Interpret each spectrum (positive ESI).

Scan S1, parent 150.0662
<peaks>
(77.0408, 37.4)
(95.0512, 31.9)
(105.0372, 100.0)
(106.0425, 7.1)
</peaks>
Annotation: Likely formula C7H7N3O ([M+H]+, ion C7H8N3O+). Much of the strong signal is not assigned to this ion. Retention 3.2 min.

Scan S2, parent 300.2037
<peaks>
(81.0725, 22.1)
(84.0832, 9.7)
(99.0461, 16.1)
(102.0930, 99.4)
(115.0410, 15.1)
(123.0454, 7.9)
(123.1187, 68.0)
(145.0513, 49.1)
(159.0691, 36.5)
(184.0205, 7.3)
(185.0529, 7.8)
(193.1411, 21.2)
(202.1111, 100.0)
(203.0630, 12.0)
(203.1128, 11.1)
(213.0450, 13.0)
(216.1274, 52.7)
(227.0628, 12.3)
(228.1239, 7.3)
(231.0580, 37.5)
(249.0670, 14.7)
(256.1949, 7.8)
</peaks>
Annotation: Fragments with one fitting formula: 123.1187 C9H15+, 99.0461 C5H7O2+. Retention 3.0 min.

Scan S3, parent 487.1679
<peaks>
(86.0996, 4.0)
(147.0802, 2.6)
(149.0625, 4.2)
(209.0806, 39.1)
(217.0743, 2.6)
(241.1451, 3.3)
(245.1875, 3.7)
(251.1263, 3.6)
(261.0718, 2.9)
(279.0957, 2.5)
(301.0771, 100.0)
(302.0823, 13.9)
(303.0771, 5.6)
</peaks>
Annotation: Tentative formulas, best first: C19H27N4O11+, score 0.10. Retention 2.7 min.

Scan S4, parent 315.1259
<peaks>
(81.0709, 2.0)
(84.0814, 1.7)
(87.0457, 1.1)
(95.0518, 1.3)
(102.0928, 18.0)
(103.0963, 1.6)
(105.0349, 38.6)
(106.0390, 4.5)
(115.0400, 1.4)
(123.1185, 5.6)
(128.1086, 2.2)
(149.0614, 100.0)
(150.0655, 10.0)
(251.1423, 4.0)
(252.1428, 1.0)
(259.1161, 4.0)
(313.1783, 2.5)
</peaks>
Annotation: Likely Diethylene glycol dibenzoate, O=C(OCCOCCOC(=O)c1ccccc1)c1ccccc1 or a close isomer (C18H18O5, [M+H]+). Confidence 0.87. Retention 2.3 min.
Peak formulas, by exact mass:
105.0349 C7H5O+
149.0614 C9H9O2+
Possible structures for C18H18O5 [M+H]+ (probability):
Diethylene glycol dibenzoate, O=C(OCCOCCOC(=O)c1ccccc1)c1ccccc1 (0.47)
not listed (0.53)

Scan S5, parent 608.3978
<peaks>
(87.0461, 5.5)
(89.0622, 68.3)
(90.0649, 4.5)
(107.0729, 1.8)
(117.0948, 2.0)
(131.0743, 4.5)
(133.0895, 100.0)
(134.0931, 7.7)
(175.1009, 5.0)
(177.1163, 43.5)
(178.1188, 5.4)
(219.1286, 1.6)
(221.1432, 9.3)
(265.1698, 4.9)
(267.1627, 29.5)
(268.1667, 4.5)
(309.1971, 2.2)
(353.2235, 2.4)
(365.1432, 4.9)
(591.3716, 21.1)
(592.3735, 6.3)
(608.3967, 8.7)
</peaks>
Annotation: Losses from the precursor: NH3 to 591.3716. Fragments with one fitting formula: 87.0461 C4H7O2+. Retention 3.4 min.

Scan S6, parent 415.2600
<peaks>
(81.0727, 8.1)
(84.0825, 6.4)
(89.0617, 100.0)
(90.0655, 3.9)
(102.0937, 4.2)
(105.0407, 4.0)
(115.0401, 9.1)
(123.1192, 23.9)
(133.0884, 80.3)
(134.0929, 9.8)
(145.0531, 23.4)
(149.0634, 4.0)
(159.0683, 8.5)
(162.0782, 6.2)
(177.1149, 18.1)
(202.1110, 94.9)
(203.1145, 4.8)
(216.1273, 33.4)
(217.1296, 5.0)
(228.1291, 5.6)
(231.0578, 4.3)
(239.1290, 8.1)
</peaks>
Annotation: Fragments with one fitting formula: 89.0617 C4H9O2+, 84.0825 C5H10N+. Possible markers: 89.0617 (polyethylene glycol unit). Retention 3.0 min.

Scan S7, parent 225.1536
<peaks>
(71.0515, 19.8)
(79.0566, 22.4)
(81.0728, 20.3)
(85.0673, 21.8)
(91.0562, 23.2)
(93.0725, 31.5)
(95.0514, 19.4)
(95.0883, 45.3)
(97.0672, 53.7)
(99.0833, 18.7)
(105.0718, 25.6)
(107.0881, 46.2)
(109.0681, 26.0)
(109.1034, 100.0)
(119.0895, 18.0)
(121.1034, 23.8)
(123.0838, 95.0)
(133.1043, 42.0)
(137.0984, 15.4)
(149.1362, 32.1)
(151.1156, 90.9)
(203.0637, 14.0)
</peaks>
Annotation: No confident match or formula. Retention 3.3 min.

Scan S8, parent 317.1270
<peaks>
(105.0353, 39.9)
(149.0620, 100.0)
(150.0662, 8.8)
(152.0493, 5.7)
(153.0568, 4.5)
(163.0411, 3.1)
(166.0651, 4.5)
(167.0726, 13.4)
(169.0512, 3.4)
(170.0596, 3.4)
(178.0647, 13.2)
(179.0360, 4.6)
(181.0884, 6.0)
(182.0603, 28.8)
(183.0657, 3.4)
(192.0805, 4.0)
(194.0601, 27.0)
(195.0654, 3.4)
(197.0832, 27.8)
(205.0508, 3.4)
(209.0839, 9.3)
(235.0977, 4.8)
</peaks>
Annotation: Composition C18H19O5+; not identified further. The selected precursor is its M+2 isotope peak. Retention 2.5 min.

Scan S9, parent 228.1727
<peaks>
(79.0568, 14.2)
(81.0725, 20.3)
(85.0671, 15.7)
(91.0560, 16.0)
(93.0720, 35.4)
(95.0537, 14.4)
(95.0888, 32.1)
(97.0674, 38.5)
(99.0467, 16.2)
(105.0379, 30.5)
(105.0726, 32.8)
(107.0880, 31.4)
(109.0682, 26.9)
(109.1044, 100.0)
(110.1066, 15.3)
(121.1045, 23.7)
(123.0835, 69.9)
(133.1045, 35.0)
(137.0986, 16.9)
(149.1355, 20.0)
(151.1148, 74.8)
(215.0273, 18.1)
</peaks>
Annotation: No confident match or formula. Retention 3.4 min.

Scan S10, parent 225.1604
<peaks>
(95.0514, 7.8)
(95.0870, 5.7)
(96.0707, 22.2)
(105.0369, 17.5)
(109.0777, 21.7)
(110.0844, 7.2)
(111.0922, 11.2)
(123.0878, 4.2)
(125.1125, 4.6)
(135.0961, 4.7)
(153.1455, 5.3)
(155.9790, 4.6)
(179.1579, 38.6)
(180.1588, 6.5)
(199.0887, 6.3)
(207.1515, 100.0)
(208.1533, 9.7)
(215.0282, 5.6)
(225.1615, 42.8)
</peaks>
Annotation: Likely formula C12H20N2O2 ([M+H]+, ion C12H21N2O2+). This scan alone may not settle the call. Confidence 0.73. Retention 2.8 min.
Peak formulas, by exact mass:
95.0870 C7H11+
109.0777 C6H9N2+
111.0922 C6H11N2+
207.1515 C12H19N2O+ loss of H2O
225.1615 C12H21N2O2+ (precursor)

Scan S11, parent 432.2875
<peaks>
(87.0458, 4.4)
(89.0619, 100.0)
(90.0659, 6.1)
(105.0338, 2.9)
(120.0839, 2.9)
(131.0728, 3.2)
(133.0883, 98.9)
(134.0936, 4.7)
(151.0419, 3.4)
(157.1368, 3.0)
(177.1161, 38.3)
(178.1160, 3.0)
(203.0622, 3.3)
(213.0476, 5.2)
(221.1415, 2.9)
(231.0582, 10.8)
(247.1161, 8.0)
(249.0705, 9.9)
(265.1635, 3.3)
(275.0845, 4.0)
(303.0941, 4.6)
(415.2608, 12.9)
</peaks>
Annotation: Best ion formula, uncertain: C24H38N3O4+. This scan alone may not settle the call. Confidence 0.77. Retention 3.0 min.
Peak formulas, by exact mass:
87.0458 C4H7O2+
415.2608 C24H35N2O4+ loss of NH3

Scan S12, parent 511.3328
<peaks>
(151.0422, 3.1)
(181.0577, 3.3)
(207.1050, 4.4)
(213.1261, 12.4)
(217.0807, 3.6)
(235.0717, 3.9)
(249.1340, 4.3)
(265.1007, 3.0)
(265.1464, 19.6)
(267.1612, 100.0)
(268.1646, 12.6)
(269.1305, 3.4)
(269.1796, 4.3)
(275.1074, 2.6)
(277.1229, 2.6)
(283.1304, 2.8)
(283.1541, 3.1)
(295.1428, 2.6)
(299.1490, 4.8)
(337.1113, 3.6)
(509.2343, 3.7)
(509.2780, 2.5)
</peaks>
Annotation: Best ion formula, uncertain: C25H44N5O6+. The selected precursor is its M+1 isotope peak. Confidence 0.59. Retention 3.1 min.

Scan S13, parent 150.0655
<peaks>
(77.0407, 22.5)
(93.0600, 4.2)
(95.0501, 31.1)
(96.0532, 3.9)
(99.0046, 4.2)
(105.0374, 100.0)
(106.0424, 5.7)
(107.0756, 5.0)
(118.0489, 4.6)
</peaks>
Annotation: Likely formula C7H7N3O ([M+H]+, ion C7H8N3O+). Much of the strong signal is not assigned to this ion. Retention 2.7 min.

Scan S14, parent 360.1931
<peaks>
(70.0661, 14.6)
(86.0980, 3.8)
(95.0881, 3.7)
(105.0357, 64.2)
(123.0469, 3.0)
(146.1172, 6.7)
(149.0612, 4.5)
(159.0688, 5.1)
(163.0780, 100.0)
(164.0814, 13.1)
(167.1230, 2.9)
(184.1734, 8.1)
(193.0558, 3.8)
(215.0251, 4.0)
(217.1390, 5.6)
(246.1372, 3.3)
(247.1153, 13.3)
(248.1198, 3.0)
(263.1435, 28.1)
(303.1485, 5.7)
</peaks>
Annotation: Composition C19H26N3O4+; not identified further. This scan alone may not settle the call. Much of the strong signal is not assigned to this ion. Retention 2.8 min.

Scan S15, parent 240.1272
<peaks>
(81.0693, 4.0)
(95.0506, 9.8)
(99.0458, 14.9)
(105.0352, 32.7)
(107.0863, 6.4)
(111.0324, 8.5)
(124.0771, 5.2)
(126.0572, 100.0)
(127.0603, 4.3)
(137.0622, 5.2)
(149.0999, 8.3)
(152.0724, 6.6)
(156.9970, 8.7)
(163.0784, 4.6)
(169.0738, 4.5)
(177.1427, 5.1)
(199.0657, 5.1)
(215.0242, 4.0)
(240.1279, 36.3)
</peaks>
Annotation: Fragments with one fitting formula: 107.0863 C8H11+, 99.0458 C5H7O2+. Retention 2.8 min.

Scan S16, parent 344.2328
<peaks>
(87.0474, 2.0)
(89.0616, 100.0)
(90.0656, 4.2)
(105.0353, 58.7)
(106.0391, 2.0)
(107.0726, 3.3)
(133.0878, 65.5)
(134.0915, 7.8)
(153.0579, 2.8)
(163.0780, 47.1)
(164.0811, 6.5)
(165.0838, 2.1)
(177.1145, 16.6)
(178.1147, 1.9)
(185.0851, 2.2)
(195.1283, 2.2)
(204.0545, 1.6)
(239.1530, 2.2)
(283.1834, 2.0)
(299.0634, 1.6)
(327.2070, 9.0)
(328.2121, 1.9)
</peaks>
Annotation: [M+NH4]+ of C14H30O8, probably heptaethylene glycol, OCCOCCOCCOCCOCCOCCOCCO. Likely class: Organooxygen compounds. Confidence 0.88. Retention 2.6 min.
Peak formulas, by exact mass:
89.0616 C4H9O2+ (*CCOCCO)
105.0353 C7H5O+
133.0878 C6H13O3+ (*CCOCCOCCO)
Possible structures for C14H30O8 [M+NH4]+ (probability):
heptaethylene glycol, OCCOCCOCCOCCOCCOCCOCCO (0.88)
not listed (0.12)

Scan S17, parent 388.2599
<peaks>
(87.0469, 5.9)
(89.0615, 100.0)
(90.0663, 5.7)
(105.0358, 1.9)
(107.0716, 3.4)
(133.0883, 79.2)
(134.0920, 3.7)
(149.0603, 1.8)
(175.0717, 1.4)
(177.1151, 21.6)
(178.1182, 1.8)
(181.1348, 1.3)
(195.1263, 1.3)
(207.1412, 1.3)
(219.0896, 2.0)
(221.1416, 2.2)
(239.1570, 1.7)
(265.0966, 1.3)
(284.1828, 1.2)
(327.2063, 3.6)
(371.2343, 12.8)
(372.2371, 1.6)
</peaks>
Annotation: Losses from the precursor: NH3 to 371.2343. Fragments with one fitting formula: 89.0615 C4H9O2+. Possible markers: 89.0615 (polyethylene glycol unit). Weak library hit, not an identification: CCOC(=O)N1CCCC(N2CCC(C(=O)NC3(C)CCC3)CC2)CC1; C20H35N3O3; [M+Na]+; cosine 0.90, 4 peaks. Retention 2.8 min.

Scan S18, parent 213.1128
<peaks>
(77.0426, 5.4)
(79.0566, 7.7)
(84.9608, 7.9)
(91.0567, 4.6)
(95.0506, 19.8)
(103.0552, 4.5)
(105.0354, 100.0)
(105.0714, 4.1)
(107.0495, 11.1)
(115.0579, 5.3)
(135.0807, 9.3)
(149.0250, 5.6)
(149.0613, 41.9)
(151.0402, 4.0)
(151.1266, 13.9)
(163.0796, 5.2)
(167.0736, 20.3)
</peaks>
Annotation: Likely formula C11H16O4 ([M+H]+, ion C11H17O4+). Confidence 0.84. Retention 2.5 min.
Peak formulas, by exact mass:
95.0506 C6H7O+
103.0552 C8H7+
105.0354 C7H5O+
105.0714 C8H9+
107.0495 C7H7O+
135.0807 C9H11O+ loss of C2H6O3
149.0613 C9H9O2+ loss of C2H8O2
Possible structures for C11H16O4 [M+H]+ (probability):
4-(3-hydroxypropyl)-2,6-dimethoxyphenol, COc1cc(CCCO)cc(OC)c1O (0.10)
2-[2-hydroxyethoxy(phenyl)methoxy]ethanol, OCCOC(OCCO)c1ccccc1 (0.04)
not listed (0.86)

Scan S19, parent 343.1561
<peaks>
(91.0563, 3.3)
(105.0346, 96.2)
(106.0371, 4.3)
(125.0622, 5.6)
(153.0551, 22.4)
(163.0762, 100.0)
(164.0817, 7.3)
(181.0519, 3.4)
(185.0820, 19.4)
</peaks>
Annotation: Likely Di(propylene glycol) dibenzoate, CC(COCC(C)OC(=O)c1ccccc1)OC(=O)c1ccccc1 or a close isomer (C20H22O5, [M+H]+). Confidence 0.74. Retention 2.2 min.
Peak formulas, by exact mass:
105.0346 C7H5O+
153.0551 C8H9O3+
163.0762 C10H11O2+
185.0820 C9H13O4+
Possible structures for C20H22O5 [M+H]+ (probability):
Di(propylene glycol) dibenzoate, CC(COCC(C)OC(=O)c1ccccc1)OC(=O)c1ccccc1 (0.41)
2-(2-benzoyloxypropoxy)propyl benzoate, CC(COC(=O)c1ccccc1)OCC(C)OC(=O)c1ccccc1 (0.19)
3-(3-benzoyloxypropoxy)propyl benzoate, O=C(OCCCOCCCOC(=O)c1ccccc1)c1ccccc1 (0.09)
2-(1-benzoyloxypropan-2-yloxy)propyl benzoate, CC(COC(=O)c1ccccc1)OC(C)COC(=O)c1ccccc1 (0.07)
not listed (0.24)

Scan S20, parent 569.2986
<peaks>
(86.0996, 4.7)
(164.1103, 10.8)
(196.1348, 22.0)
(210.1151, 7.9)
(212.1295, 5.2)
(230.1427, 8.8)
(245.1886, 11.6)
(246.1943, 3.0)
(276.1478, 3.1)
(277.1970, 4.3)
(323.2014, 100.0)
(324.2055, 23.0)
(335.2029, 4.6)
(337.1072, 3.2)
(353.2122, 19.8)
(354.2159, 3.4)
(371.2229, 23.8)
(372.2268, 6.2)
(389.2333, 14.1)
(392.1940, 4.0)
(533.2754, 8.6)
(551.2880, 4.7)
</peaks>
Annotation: Best ion formula, uncertain: C26H46N2NaO10+. This ion alone may not settle the call. Retention 2.7 min.

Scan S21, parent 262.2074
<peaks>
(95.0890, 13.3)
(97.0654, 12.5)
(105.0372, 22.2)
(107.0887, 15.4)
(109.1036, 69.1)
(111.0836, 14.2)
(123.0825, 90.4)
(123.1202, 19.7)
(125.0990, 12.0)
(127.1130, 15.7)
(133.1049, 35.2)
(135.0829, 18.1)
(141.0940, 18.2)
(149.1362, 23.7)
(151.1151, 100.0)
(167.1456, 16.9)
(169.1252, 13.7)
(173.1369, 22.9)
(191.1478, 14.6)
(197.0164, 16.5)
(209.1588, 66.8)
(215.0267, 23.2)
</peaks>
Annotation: Unknown. Retention 3.4 min.

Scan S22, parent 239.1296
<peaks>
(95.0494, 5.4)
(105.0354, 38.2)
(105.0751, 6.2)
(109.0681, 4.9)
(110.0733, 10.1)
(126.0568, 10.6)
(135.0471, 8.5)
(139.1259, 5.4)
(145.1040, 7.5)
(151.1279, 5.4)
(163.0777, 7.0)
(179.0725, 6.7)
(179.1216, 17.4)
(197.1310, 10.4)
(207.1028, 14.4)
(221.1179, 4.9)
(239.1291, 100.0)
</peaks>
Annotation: Best ion formula, uncertain: C13H19O4+. This scan alone may not settle the call. Retention 2.9 min.

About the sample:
Species: Homo sapiens
Instrument: maXis
Study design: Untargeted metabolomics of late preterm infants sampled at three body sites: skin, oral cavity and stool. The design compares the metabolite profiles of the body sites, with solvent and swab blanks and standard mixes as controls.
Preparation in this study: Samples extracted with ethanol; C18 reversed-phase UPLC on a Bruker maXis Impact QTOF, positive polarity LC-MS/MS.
Method: C18 RP-UPLC maXis Impact positive mode
Clinical group: healthy late preterm infant
Material: oral cavity swab
MassIVE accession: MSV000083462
